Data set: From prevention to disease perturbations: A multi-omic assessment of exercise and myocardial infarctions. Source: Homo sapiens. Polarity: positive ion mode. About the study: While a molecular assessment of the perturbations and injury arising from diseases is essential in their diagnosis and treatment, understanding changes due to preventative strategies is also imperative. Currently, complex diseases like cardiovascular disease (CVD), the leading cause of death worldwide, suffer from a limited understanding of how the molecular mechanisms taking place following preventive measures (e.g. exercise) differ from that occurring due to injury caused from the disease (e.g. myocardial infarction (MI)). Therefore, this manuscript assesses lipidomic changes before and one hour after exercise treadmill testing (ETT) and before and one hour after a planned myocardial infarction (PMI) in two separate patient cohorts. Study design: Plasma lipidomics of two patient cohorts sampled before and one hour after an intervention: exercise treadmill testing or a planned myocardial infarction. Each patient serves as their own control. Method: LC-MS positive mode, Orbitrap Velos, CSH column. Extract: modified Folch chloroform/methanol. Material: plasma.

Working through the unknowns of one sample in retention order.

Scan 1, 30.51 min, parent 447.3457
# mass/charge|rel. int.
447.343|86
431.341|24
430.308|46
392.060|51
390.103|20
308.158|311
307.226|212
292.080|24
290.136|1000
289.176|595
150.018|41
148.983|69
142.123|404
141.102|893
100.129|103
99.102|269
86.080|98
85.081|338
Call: Best ion formula, uncertain: C28H47O4+. A better scan would help confirm this. Some main peaks are unassigned, so the spectrum may be mixed.

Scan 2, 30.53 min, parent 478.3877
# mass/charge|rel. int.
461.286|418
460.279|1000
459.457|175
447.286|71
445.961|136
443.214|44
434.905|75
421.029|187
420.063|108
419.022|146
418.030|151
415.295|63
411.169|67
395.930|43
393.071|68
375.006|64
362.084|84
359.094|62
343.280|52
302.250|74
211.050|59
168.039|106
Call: Best ion formula, uncertain: C29H52NO4+. Some main peaks are unassigned, so the spectrum may be mixed.

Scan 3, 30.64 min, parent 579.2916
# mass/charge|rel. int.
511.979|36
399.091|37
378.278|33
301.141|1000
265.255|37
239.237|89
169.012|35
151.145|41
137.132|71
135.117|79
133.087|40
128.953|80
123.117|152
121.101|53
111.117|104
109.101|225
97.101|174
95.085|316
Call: Best ion formula, uncertain: C32H44NaO8+. (p = 0.59).
Annotated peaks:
301.141 C16H22NaO4+
239.237 C16H31O+
137.132 C10H17+
135.117 C10H15+
123.117 C9H15+
121.101 C9H13+
111.117 C8H15+
109.101 C8H13+
97.101 C7H13+
95.085 C7H11+

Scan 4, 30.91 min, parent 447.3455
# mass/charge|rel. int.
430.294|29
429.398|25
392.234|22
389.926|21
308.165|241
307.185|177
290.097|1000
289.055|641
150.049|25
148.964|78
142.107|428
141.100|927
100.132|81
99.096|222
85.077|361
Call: Best ion formula, uncertain: C28H47O4+. A better scan would help confirm this. Some main peaks are unassigned, so the spectrum may be mixed.

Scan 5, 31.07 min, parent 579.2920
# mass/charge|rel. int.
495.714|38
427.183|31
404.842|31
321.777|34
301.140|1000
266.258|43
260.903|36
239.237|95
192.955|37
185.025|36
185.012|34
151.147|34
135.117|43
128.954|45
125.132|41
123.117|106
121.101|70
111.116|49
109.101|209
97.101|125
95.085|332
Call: Best ion formula, uncertain: C32H44NaO8+. (p = 0.59).
Annotated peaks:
301.140 C16H22NaO4+
239.237 C16H31O+
135.117 C10H15+
125.132 C9H17+
123.117 C9H15+
121.101 C9H13+
111.116 C8H15+
109.101 C8H13+
97.101 C7H13+
95.085 C7H11+

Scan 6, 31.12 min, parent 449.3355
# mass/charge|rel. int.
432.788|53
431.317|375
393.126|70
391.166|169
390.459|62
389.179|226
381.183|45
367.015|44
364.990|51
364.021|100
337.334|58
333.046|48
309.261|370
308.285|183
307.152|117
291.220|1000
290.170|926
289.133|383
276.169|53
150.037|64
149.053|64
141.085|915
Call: Best ion formula, uncertain: C26H45N2O4+. A better scan would help confirm this. Some main peaks are unassigned, so the spectrum may be mixed.

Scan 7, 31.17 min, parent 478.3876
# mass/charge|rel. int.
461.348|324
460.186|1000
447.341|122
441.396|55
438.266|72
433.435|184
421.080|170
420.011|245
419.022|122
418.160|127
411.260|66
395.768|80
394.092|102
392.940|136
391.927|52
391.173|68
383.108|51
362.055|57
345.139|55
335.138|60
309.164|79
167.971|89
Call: Best ion formula, uncertain: C29H52NO4+. Some main peaks are unassigned, so the spectrum may be mixed.

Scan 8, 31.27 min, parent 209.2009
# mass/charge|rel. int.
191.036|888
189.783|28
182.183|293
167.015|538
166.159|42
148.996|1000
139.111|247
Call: Likely siloxane background ion. A better scan would help confirm this. (p = 0.87)
